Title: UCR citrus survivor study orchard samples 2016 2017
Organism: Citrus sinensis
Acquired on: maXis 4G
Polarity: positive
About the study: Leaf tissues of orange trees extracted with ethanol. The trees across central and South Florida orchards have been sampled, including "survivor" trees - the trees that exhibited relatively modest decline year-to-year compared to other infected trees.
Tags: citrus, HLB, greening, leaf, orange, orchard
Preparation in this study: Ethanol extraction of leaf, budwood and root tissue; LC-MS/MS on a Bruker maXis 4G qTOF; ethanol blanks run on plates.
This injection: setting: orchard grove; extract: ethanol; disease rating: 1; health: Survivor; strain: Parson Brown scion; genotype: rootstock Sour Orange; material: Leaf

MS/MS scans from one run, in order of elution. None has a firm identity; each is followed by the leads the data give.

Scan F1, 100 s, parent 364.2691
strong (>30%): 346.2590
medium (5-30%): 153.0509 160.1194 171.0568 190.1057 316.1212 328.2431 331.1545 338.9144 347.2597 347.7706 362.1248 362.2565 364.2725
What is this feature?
Neutral losses: H2O to 346.2590. Tentative composition C18H38NO6+. Confidence 0.58.
Chance of each structure for C18H37NO6 [M+H]+: N-dodecyl-2,3,4,5,6-pentahydroxyhexanamide, CCCCCCCCCCCCNC(=O)C(O)C(O)C(O)C(O)CO, p=0.10 | other, p=0.90

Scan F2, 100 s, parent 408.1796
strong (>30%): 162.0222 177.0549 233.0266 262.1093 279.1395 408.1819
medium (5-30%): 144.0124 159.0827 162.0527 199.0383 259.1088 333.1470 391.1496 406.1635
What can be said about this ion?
Neutral losses: C2H5NO2 to 333.1470. [M+H]+ of C16H29N3O7S; a weak lead is CCCC(CCO)SCC(NC(=O)CCC(N)C(=O)O)C(=O)NCC(=O)O or something close to it. Likely class: Carboxylic acids and derivatives. Confidence 0.51.
Chance of each structure for C16H29N3O7S [M+H]+: CCCC(CCO)SCC(NC(=O)CCC(N)C(=O)O)C(=O)NCC(=O)O, p=0.23 | other, p=0.77

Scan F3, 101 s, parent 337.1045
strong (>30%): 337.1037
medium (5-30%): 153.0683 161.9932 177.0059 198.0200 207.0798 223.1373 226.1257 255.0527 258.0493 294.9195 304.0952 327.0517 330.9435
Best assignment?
Tentative composition C18H18NaO5+. A better scan would help confirm this.

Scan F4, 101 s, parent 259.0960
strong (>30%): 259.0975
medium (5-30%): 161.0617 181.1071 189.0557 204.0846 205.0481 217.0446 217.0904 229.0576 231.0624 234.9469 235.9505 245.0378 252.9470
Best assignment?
Tentative composition C15H15O4+.

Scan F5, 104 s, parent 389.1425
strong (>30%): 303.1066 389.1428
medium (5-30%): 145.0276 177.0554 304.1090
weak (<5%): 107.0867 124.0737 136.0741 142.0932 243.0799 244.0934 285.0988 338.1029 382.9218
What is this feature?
C15H26NaO10+; most likely C15H26O10 as [M+Na]+. No structure assigned. Confidence 0.77.

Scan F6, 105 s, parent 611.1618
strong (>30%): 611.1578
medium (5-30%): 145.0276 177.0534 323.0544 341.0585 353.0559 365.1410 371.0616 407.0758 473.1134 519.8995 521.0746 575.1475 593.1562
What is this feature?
Tentative composition C27H31O16+.

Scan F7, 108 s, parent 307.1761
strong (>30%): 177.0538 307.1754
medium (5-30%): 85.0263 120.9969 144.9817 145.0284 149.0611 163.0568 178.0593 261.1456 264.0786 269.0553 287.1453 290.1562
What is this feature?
C15H23N4O3+; most likely C15H22N4O3 as [M+H]+. No structure assigned. Confidence 0.83.
Chance of each structure for C15H22N4O3 [M+H]+: Feruloyl agmatine, COc1cc(C=CC(=O)NCCCCNC(=N)N)ccc1O, p=0.18 | other, p=0.82

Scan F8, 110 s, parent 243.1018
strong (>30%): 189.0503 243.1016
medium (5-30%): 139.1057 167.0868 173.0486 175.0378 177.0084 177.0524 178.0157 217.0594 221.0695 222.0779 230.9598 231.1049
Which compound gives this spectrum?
Neutral losses: C5H8 to 175.0378. Composition C15H15O3+; not identified further. A better scan would help confirm this. Much of the strong signal is not assigned to this ion.

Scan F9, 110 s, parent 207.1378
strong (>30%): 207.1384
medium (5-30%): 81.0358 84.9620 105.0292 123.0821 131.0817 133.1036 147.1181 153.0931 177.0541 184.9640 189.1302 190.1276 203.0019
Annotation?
Tentative composition C13H19O2+.

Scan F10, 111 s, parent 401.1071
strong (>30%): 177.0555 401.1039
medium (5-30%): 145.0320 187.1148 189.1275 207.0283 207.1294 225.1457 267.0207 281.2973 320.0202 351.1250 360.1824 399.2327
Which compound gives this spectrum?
Tentative composition C17H21O11+. A better scan would help confirm this.

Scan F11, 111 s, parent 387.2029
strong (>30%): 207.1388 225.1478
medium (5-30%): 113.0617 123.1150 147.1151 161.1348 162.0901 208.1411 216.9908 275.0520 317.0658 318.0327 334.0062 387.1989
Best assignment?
Neutral losses: C6H10O5 to 225.1478, C6H12O6 to 207.1388. C19H31O8+; most likely C19H30O8 as [M+H]+. No structure assigned. A better scan would help confirm this. Confidence 0.77.

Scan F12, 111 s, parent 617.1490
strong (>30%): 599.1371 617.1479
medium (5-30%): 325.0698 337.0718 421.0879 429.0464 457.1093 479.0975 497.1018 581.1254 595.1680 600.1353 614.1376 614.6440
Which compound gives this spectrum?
Neutral losses: H2O to 599.1371, 2 H2O to 581.1254. [M+Na]+ of C27H30O15; a weak lead is Vicenin 2, O=c1cc(-c2ccc(O)cc2)oc2c(C3OC(CO)C(O)C(O)C3O)c(O)c(C3OC(CO)C(O)C(O)C3O)c(O)c12 or something close to it. Confidence 0.55.
Chance of each structure for C27H30O15 [M+Na]+: Vicenin 2, O=c1cc(-c2ccc(O)cc2)oc2c(C3OC(CO)C(O)C(O)C3O)c(O)c(C3OC(CO)C(O)C(O)C3O)c(O)c12, p=0.34 | other, p=0.66

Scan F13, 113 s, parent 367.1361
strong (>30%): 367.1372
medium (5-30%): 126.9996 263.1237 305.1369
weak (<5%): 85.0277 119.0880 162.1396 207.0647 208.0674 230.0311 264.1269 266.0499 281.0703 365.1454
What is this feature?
Tentative composition C16H24NaO8+. A better scan would help confirm this. Confidence 0.82.

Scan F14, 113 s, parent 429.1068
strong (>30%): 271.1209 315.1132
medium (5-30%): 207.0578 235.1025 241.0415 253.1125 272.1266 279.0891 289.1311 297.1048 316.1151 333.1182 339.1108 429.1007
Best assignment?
Ranked ion formulas (unconfirmed): C16H21N4O8S+ 0.09.

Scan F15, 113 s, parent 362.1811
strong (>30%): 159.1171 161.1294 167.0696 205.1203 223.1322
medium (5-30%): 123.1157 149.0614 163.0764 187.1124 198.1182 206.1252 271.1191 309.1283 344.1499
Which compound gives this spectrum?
Neutral losses: C3H9NO2 to 271.1191. C16H28NO8+; most likely C16H24O8 as [M+NH4]+. No structure assigned. Confidence 0.83.
